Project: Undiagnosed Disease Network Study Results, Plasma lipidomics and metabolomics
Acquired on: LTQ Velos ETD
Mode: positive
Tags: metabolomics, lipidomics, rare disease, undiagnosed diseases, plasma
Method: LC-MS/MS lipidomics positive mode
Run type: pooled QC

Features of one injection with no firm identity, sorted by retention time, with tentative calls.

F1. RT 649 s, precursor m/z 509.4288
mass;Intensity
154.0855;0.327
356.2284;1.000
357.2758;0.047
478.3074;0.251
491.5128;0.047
Best ion formula, uncertain: C30H57N2O4+. This scan alone may not settle the call.

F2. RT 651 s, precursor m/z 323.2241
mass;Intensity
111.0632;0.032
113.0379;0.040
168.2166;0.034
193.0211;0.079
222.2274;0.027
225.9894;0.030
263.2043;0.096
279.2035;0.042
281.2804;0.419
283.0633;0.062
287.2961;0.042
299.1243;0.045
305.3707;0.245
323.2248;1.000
Mass differences fit C2H4O2 to 263.2043. By mass alone: 113.0379 C9H5+.

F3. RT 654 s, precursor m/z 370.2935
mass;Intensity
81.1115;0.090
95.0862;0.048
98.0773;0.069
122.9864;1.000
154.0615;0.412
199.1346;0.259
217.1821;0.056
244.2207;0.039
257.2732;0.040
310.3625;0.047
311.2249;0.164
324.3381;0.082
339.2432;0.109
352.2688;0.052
Best ion formula, uncertain: C21H40NO4+.
